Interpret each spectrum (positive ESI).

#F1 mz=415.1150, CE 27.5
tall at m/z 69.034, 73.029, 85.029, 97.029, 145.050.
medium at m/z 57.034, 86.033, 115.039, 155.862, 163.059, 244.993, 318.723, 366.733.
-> Fragments with one fitting formula: 145.050 C6H9O4+, 115.039 C5H7O3+, 97.029 C5H5O2+, 85.029 C4H5O2+, 69.034 C4H5O+. Candidate ion formulas, none certain: C18H24O9P+ 0.40. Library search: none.

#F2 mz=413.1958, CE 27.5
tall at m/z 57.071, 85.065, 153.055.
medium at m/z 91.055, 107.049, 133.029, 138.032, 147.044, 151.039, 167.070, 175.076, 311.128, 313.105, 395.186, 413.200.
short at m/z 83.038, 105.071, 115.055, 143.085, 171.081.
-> Best ion formula, uncertain: C24H29O6+.
Annotated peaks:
m/z 57.071 C4H9+
m/z 85.065 C5H9O+
m/z 107.049 C7H7O+
m/z 115.055 C9H7+
m/z 133.029 C8H5O2+
m/z 138.032 C7H6O3+•
m/z 143.085 C11H11+
m/z 147.044 C9H7O2+
m/z 151.039 C8H7O3+
m/z 153.055 C8H9O3+
m/z 167.070 C9H11O3+
m/z 171.081 C12H11O+
m/z 175.076 C11H11O2+
m/z 311.128 C19H19O4+
m/z 395.186 C24H27O5+ (H2O lost)
m/z 413.200 C24H29O6+ precursor

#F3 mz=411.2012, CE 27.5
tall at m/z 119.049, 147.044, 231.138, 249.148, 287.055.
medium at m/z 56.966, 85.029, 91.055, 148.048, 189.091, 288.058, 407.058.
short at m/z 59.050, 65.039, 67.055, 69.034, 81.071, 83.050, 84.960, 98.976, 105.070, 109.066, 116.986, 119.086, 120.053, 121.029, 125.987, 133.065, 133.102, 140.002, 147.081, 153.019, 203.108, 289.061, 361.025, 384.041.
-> C21H31O8+; most likely C21H30O8 as [M+H]+. No structure assigned.
Chance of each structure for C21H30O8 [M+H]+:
Sarcaglaboside A, C=C1CCC(OC2OC(CO)C(O)C(O)C2O)C2(C)CC3OC(=O)C(C)=C3CC12, p=0.10
not listed, p=0.90
Annotated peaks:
m/z 59.050 C3H7O+
m/z 69.034 C4H5O+
m/z 81.071 C6H9+
m/z 83.050 C5H7O+
m/z 85.029 C4H5O2+
m/z 91.055 C7H7+
m/z 105.070 C8H9+
m/z 119.049 C8H7O+
m/z 119.086 C9H11+
m/z 121.029 C7H5O2+
m/z 133.102 C10H13+
m/z 147.044 C9H7O2+
m/z 147.081 C10H11O+
m/z 153.019 C7H5O4+
m/z 189.091 C12H13O2+
m/z 231.138 C15H19O2+
m/z 249.148 C15H21O3+

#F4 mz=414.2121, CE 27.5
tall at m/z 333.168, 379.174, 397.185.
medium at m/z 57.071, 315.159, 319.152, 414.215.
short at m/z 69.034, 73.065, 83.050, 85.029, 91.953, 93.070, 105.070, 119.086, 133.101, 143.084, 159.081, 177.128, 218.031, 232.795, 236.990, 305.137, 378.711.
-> C20H32NO8+; most likely C20H28O8 as [M+NH4]+. No structure assigned.

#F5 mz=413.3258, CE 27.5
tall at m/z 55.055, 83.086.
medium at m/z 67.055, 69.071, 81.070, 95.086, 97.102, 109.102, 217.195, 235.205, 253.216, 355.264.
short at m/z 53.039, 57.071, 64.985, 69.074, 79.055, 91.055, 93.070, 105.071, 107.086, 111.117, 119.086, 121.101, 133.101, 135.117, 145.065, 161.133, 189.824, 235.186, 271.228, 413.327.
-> C24H45O5+; most likely C24H44O5 as [M+H]+. No structure assigned.
Annotated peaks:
m/z 53.039 C4H5+
m/z 55.055 C4H7+
m/z 57.071 C4H9+
m/z 67.055 C5H7+
m/z 69.071 C5H9+
m/z 81.070 C6H9+
m/z 83.086 C6H11+
m/z 91.055 C7H7+
m/z 93.070 C7H9+
m/z 95.086 C7H11+
m/z 97.102 C7H13+
m/z 105.071 C8H9+
m/z 107.086 C8H11+
m/z 109.102 C8H13+
m/z 111.117 C8H15+
m/z 119.086 C9H11+
m/z 121.101 C9H13+
m/z 133.101 C10H13+
m/z 135.117 C10H15+
m/z 145.065 C10H9O+
m/z 161.133 C12H17+
m/z 217.195 C16H25+
m/z 253.216 C16H29O2+
m/z 413.327 C24H45O5+ precursor

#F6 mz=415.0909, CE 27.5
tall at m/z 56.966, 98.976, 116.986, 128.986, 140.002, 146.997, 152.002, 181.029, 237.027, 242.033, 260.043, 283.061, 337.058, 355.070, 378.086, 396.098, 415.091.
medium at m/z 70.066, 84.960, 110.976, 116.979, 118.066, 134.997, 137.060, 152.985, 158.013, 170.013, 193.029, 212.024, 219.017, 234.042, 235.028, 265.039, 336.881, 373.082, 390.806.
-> Losses from the precursor: C2H4O2 to 355.070, C6H12O6 to 235.028. Fragments with one fitting formula: 137.060 C8H9O2+, 70.066 C4H8N+. No confident formula. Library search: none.

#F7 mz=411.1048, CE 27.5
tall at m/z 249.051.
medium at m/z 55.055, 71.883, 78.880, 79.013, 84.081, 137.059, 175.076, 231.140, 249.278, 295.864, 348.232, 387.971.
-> Losses from the precursor: C6H10O5 to 249.051. Fragments with one fitting formula: 84.081 C5H10N+. Commonly read as 84.081 (lysine or pipecolate immonium), though other structures fit. No confident formula. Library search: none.

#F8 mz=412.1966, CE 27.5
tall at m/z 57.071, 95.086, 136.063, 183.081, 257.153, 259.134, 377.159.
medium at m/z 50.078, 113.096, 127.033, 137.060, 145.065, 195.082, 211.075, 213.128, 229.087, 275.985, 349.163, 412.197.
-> Losses from the precursor: H2O + NH3 to 377.159. Fragments with one fitting formula: 137.060 C8H9O2+, 113.096 C7H13O+, 95.086 C7H11+. No confident formula. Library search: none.

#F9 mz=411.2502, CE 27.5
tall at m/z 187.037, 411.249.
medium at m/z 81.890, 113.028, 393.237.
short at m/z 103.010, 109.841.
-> Best ion formula, uncertain: C24H36NaO4+.

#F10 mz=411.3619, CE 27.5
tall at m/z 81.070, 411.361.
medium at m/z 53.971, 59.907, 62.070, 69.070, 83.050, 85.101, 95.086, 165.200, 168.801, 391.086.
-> Best ion formula, uncertain: C29H47O+.
Chance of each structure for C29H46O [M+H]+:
Stigmasta-3,5-dien-7-one, CCC(CCC(C)C1CCC2C3C(=O)C=C4C=CCCC4(C)C3CCC12C)C(C)C, p=0.46
stigmast-1,4-dien-3-one, CCC(CCC(C)C1CCC2C3CCC4=CC(=O)C=CC4(C)C3CCC12C)C(C)C, p=0.05
not listed, p=0.49
Annotated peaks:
m/z 69.070 C5H9+
m/z 81.070 C6H9+
m/z 83.050 C5H7O+
m/z 85.101 C6H13+
m/z 95.086 C7H11+
m/z 411.361 C29H47O+ precursor

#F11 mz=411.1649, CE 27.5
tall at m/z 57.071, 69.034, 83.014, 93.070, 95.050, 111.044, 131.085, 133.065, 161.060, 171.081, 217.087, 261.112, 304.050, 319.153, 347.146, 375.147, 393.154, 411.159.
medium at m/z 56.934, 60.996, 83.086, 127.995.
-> Losses from the precursor: H2O to 393.154. Fragments with one fitting formula: 131.085 C10H11+, 111.044 C6H7O2+, 95.050 C6H7O+, 93.070 C7H9+, 69.034 C4H5O+. No confident formula. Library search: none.

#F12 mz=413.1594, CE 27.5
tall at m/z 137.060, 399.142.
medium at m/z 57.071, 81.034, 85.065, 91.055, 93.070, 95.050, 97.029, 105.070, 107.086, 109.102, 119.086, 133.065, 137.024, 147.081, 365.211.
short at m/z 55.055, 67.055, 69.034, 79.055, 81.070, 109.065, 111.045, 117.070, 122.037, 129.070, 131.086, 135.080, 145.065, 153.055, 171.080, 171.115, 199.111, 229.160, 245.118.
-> Best ion formula, uncertain: C23H25O7+.
Annotated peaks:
m/z 55.055 C4H7+
m/z 57.071 C4H9+
m/z 67.055 C5H7+
m/z 69.034 C4H5O+
m/z 79.055 C6H7+
m/z 81.034 C5H5O+
m/z 81.070 C6H9+
m/z 85.065 C5H9O+
m/z 91.055 C7H7+
m/z 93.070 C7H9+
m/z 95.050 C6H7O+
m/z 97.029 C5H5O2+
m/z 105.070 C8H9+
m/z 107.086 C8H11+
m/z 109.065 C7H9O+
m/z 109.102 C8H13+
m/z 111.045 C6H7O2+
m/z 117.070 C9H9+
m/z 119.086 C9H11+
m/z 129.070 C10H9+
m/z 131.086 C10H11+
m/z 133.065 C9H9O+
m/z 135.080 C9H11O+
m/z 137.024 C7H5O3+
m/z 137.060 C8H9O2+
m/z 145.065 C10H9O+
m/z 147.081 C10H11O+
m/z 153.055 C8H9O3+
m/z 171.080 C12H11O+
m/z 199.111 C14H15O+
m/z 229.160 C16H21O+
m/z 245.118 C15H17O3+

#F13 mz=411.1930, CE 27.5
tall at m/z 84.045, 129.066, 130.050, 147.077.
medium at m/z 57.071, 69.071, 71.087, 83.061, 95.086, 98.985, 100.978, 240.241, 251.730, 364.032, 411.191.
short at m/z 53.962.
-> Fragments with one fitting formula: 147.077 C5H11N2O3+, 130.050 C5H8NO3+, 129.066 C5H9N2O2+, 95.086 C7H11+. No confident formula. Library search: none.

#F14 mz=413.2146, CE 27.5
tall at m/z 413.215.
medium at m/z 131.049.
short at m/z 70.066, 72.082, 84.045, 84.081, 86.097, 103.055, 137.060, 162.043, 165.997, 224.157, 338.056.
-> Fragments with one fitting formula: 103.055 C8H7+, 84.081 C5H10N+, 84.045 C4H6NO+. Commonly read as 84.081 (lysine or pipecolate immonium), 84.045 (glutamate or glutamine fragment), though other structures fit. No confident formula. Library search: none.

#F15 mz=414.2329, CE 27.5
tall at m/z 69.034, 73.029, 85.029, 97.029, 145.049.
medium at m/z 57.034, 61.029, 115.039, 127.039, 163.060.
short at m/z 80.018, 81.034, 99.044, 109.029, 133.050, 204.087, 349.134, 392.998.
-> [M+NH4]+ of C17H32O10; a weak lead is hexyl 6-O-pentopyranosylhexopyranoside, CCCCCCOC1OC(COC2OCC(O)C(O)C2O)C(O)C(O)C1O or something close to it.
Chance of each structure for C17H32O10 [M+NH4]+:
hexyl 6-O-pentopyranosylhexopyranoside, CCCCCCOC1OC(COC2OCC(O)C(O)C2O)C(O)C(O)C1O, p=0.61
1-Hexanol arabinosylglucoside, CCCCCCOC1OC(COC2OC(CO)C(O)C2O)C(O)C(O)C1O, p=0.03
not listed, p=0.36
Annotated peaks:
m/z 57.034 C3H5O+
m/z 61.029 C2H5O2+
m/z 69.034 C4H5O+
m/z 73.029 C3H5O2+
m/z 81.034 C5H5O+
m/z 85.029 C4H5O2+
m/z 97.029 C5H5O2+
m/z 99.044 C5H7O2+
m/z 109.029 C6H5O2+
m/z 115.039 C5H7O3+
m/z 127.039 C6H7O3+
m/z 133.050 C5H9O4+
m/z 145.049 C6H9O4+
m/z 163.060 C6H11O5+
m/z 204.087 C8H14NO5+

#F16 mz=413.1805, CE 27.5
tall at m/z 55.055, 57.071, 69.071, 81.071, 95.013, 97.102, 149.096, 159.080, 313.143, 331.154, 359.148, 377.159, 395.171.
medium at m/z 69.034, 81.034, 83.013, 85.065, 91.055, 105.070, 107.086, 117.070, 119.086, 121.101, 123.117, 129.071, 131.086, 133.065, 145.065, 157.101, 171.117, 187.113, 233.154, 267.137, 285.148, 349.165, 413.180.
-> C20H29O9+; most likely C20H28O9 as [M+H]+. No structure assigned.
Chance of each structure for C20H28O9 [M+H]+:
Trachyspic acid, CCCCCCCCCC1=COC2(CC(C(=O)O)C(CC(=O)O)(C(=O)O)O2)C1=O, p=0.40
CC1COC2CC34C5OC(=O)C3(OC3OC(O)C(O)C34C(C(C)(C)C)C5O)C12O, p=0.22
CC1COC2C(O)C34C5CC(C(C)(C)C)C36C(OC(O)C6O)OC4(C(=O)O5)C12O, p=0.08
not listed, p=0.30
Annotated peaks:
m/z 55.055 C4H7+
m/z 57.071 C4H9+
m/z 69.034 C4H5O+
m/z 69.071 C5H9+
m/z 81.034 C5H5O+
m/z 81.071 C6H9+
m/z 83.013 C4H3O2+
m/z 85.065 C5H9O+
m/z 91.055 C7H7+
m/z 95.013 C5H3O2+
m/z 97.102 C7H13+
m/z 105.070 C8H9+
m/z 107.086 C8H11+
m/z 117.070 C9H9+
m/z 119.086 C9H11+
m/z 121.101 C9H13+
m/z 123.117 C9H15+
m/z 129.071 C10H9+
m/z 131.086 C10H11+
m/z 133.065 C9H9O+
m/z 145.065 C10H9O+
m/z 149.096 C10H13O+
m/z 157.101 C12H13+
m/z 159.080 C11H11O+
m/z 171.117 C13H15+
m/z 187.113 C13H15O+
m/z 233.154 C15H21O2+
m/z 267.137 C18H19O2+
m/z 285.148 C18H21O3+
m/z 313.143 C19H21O4+
m/z 331.154 C19H23O5+ (CH6O4 lost)
m/z 349.165 C19H25O6+ (CH2O2 + H2O lost)
m/z 395.171 C20H27O8+ (H2O lost)
m/z 413.180 C20H29O9+ precursor

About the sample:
Species named by the depositors: Ginkgo biloba
MS platform: Q Exactive
Project: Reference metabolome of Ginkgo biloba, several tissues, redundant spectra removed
